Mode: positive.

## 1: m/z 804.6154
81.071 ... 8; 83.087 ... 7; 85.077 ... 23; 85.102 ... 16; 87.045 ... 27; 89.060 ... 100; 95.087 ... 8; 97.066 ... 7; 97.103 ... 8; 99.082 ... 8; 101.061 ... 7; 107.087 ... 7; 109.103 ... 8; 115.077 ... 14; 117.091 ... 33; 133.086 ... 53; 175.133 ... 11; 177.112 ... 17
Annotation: Low-mass fragments fit 133.086 C6H13O3+, 117.091 C6H13O2+, 89.060 C4H9O2+, 87.045 C4H7O2+, 85.102 C6H13+, 85.077 C4H9N2+. Commonly read as 133.086 (polyethylene glycol unit), 89.060 (polyethylene glycol unit), though other structures fit. It comes off at 5.7 min.

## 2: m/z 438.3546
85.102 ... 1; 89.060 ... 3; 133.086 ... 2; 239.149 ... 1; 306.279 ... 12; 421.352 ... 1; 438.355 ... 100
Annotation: The ion is C24H49NNaO4+. Another ion of the same compound would help confirm this. It comes off at 5.7 min.

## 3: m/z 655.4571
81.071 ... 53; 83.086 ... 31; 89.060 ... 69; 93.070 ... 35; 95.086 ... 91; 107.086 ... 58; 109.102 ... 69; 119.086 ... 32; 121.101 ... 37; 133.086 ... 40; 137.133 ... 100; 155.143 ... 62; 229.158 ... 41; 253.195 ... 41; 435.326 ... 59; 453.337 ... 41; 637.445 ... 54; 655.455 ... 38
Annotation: Ion formula probably C40H63O7+. (p = 0.79). It comes off at 5.8 min.
Peaks:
- 81.071 C6H9+
- 83.086 C6H11+
- 93.070 C7H9+
- 95.086 C7H11+
- 107.086 C8H11+
- 109.102 C8H13+
- 119.086 C9H11+
- 137.133 C10H17+
- 155.143 C10H19O+
- 229.158 C16H21O+
- 253.195 C19H25+
- 435.326 C30H43O2+
- 453.337 C30H45O3+
- 637.445 C40H61O6+ (H2O lost)
- 655.455 C40H63O7+ (precursor)

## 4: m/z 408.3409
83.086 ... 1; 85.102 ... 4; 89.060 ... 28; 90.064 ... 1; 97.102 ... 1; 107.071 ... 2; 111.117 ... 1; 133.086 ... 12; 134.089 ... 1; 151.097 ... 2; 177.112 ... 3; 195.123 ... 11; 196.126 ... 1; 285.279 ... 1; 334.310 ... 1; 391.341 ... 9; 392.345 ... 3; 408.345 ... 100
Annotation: Low-mass fragments fit 133.086 C6H13O3+, 107.071 C4H11O3+, 89.060 C4H9O2+, 85.102 C6H13+. Commonly read as 133.086 (polyethylene glycol unit), 89.060 (polyethylene glycol unit), though other structures fit. It comes off at 5.8 min.

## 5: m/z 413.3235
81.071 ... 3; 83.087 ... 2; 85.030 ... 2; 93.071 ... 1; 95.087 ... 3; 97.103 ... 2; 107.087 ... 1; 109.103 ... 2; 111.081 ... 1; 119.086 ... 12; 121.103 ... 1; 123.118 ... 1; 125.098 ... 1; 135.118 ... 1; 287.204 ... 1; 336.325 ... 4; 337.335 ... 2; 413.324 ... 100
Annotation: The ion is C22H46NaO5+. Another ion of the same compound would help confirm this. It comes off at 5.8 min.

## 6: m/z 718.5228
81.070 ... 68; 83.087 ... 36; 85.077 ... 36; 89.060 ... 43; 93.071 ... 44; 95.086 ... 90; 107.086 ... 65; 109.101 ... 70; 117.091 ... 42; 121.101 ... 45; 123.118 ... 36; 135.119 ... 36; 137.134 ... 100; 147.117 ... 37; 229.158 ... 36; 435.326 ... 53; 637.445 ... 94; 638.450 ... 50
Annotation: Ion formula probably C42H72NO8+. It comes off at 5.8 min.

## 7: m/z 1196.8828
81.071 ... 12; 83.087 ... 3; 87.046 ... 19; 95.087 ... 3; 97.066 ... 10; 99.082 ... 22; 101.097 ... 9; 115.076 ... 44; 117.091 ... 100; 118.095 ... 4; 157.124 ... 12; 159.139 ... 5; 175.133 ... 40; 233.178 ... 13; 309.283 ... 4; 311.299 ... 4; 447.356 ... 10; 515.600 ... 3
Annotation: Low-mass fragments fit 117.091 C6H13O2+, 115.076 C6H11O2+. It comes off at 5.8 min.

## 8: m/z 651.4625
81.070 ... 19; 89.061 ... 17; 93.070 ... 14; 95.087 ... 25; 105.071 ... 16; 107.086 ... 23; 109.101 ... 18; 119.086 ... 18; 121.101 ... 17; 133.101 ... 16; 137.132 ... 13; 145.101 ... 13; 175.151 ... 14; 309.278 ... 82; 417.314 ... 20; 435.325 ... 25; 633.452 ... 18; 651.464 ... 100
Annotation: Mass differences fit H2O to 633.452. Low-mass fragments fit 145.101 C11H13+, 137.132 C10H17+, 133.101 C10H13+, 119.086 C9H11+, 109.101 C8H13+, 107.086 C8H11+, 93.070 C7H9+, 81.070 C6H9+. It comes off at 5.8 min.

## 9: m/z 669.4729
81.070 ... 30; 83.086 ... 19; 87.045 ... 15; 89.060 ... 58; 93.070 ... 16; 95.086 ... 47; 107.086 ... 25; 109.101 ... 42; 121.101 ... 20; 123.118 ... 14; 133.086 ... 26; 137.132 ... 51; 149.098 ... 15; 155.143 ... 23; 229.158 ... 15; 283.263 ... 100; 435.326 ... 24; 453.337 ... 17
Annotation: Low-mass fragments fit 155.143 C10H19O+, 137.132 C10H17+, 133.086 C6H13O3+, 109.101 C8H13+, 107.086 C8H11+, 95.086 C7H11+, 93.070 C7H9+, 89.060 C4H9O2+, 87.045 C4H7O2+, 83.086 C6H11+, 81.070 C6H9+. Commonly read as 133.086 (polyethylene glycol unit), 89.060 (polyethylene glycol unit), though other structures fit. It comes off at 5.8 min.

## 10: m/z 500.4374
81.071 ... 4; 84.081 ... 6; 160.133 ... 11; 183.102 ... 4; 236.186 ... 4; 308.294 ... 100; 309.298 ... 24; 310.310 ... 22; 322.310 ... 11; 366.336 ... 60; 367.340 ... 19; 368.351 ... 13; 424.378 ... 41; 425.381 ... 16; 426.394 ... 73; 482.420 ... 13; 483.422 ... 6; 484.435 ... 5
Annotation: Low-mass fragments fit 160.133 C8H18NO2+, 84.081 C5H10N+. It comes off at 5.9 min.

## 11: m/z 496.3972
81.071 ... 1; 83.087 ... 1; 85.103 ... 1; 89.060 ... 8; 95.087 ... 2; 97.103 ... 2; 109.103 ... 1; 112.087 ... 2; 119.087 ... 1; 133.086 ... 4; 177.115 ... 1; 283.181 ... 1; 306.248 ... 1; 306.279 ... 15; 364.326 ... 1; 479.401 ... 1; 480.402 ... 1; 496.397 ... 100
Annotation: Low-mass fragments fit 133.086 C6H13O3+, 112.087 C5H10N3+, 89.060 C4H9O2+. Commonly read as 133.086 (polyethylene glycol unit), 89.060 (polyethylene glycol unit), though other structures fit. It comes off at 5.9 min.

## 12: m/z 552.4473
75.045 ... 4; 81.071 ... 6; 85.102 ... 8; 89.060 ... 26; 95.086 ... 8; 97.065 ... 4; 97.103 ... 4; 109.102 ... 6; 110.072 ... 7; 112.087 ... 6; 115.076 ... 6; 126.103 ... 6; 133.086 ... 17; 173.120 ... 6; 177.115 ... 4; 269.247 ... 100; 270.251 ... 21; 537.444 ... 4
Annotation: Low-mass fragments fit 133.086 C6H13O3+, 126.103 C6H12N3+, 115.076 C6H11O2+, 109.102 C8H13+, 95.086 C7H11+, 89.060 C4H9O2+, 85.102 C6H13+. Commonly read as 133.086 (polyethylene glycol unit), 89.060 (polyethylene glycol unit), though other structures fit. Candidate ion formulas, none certain: C29H62NO8+, score 0.45. It comes off at 5.9 min.

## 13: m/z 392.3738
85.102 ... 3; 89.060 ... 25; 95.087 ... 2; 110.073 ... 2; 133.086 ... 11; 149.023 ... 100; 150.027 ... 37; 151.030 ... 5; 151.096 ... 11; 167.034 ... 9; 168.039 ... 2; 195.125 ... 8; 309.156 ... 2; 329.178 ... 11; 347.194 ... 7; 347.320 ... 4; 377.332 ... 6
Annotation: Ion formula probably C22H50NO4+. It comes off at 6.0 min.

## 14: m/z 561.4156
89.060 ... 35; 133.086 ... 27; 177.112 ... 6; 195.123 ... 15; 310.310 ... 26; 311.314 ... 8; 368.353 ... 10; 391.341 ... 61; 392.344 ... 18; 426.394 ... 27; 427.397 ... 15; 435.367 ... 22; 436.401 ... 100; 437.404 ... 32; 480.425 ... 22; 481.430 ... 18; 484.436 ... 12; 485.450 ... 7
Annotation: Low-mass fragments fit 133.086 C6H13O3+, 89.060 C4H9O2+. Commonly read as 133.086 (polyethylene glycol unit), 89.060 (polyethylene glycol unit), though other structures fit. It comes off at 6.0 min.

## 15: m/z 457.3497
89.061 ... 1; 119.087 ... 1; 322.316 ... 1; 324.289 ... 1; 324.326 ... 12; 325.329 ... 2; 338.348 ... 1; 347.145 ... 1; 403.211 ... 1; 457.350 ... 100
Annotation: The ion is C24H50NaO6+. Another ion of the same compound would help confirm this. It comes off at 6.0 min.

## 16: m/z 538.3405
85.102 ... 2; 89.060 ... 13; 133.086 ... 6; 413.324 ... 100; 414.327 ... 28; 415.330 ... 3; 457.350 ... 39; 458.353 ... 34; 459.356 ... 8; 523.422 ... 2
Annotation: Low-mass fragments fit 133.086 C6H13O3+, 89.060 C4H9O2+. It comes off at 6.0 min.

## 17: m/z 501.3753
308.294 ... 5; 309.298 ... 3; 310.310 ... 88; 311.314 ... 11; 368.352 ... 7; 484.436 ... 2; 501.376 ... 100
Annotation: The ion is C26H54NaO7+. Another ion of the same compound would help confirm this. It comes off at 6.1 min.

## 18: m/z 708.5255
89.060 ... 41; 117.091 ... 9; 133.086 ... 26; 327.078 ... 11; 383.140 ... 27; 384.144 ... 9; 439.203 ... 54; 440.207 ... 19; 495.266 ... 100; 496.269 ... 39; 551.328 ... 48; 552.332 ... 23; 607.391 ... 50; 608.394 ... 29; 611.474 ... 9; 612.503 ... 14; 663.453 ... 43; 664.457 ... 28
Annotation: Low-mass fragments fit 133.086 C6H13O3+, 117.091 C6H13O2+, 89.060 C4H9O2+. Commonly read as 133.086 (polyethylene glycol unit), 89.060 (polyethylene glycol unit), though other structures fit. It comes off at 6.1 min.

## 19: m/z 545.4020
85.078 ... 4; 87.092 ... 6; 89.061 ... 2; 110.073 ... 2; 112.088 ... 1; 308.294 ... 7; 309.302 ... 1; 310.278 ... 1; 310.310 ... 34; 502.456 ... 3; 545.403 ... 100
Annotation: The ion is C28H58NaO8+. Another ion of the same compound would help confirm this. It comes off at 6.1 min.

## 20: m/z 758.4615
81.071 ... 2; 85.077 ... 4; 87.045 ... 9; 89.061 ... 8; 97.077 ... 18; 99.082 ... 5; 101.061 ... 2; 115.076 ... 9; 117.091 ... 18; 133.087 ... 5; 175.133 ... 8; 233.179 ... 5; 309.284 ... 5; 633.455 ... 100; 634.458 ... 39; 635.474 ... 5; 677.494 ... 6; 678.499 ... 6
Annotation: Low-mass fragments fit 117.091 C6H13O2+, 115.076 C6H11O2+, 97.077 C5H9N2+, 87.045 C4H7O2+. It comes off at 6.1 min.

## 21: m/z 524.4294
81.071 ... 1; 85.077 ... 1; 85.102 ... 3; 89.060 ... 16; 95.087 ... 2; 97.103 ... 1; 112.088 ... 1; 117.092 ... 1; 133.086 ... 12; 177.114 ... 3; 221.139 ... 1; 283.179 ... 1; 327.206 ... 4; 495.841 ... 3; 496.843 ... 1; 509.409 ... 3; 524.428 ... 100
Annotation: Low-mass fragments fit 133.086 C6H13O3+, 89.060 C4H9O2+. Commonly read as 133.086 (polyethylene glycol unit), 89.060 (polyethylene glycol unit), though other structures fit. It comes off at 6.2 min.

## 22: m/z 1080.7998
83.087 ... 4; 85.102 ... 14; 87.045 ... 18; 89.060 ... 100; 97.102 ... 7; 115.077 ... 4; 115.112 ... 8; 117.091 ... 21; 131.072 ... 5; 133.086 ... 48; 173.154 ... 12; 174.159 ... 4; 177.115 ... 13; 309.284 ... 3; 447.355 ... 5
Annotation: Likely formula C54H110O19 ([M+NH4]+, ion C54H114NO19+). (p = 0.87). It comes off at 6.2 min.
Peaks:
- 85.102 C6H13+
- 87.045 C4H7O2+
- 89.060 C4H9O2+
- 97.102 C7H13+
- 115.112 C7H15O+
- 117.091 C6H13O2+
- 133.086 C6H13O3+
- 173.154 C10H21O2+
- 177.115 C11H15NO+•
Candidates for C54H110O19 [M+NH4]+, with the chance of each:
- 0.48 CCCCCCCCCCCCCCCCCCOCCOCCOCCOCCOCCOCCOCCOCCOCCOCCOCCOCCOCCOCCOCCOCCOCCOCCO
- 0.52 not listed

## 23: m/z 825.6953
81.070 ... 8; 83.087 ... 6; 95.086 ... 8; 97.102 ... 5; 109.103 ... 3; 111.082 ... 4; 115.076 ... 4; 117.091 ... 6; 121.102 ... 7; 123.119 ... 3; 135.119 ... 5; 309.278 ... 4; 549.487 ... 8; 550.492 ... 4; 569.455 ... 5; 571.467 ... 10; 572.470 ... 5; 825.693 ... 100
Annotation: The ion is C51H94NaO6+. Another ion of the same compound would help confirm this. It comes off at 7.3 min.

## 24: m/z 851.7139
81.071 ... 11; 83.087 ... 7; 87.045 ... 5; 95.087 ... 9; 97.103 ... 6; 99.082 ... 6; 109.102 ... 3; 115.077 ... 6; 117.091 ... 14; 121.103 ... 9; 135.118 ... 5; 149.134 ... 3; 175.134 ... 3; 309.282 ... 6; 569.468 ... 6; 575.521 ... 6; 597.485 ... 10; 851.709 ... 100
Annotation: Ion formula probably C53H96NaO6+. Another ion of the same compound would help confirm this. It comes off at 7.3 min.

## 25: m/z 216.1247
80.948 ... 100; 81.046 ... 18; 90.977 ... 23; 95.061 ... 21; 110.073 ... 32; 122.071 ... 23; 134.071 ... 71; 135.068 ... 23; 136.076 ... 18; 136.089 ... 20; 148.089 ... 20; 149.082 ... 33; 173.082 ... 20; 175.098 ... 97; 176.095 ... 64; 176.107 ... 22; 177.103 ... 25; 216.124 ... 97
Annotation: Ion formula probably C11H14N5+. This spectrum alone may not be enough to confirm it. Some main peaks are unassigned, so the spectrum may be mixed. It comes off at 7.5 min.

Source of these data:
Sample origin: Homo sapiens
Mass spectrometer: Q Exactive
Preparation in this study: Swabs extracted in solvent and analysed by LC-MS/MS on a Q Exactive.
Run details: material: skin swab
Data set: MS Group 3 through 3
Tags: GNPS, Environmental Chemistry, Human Habitats
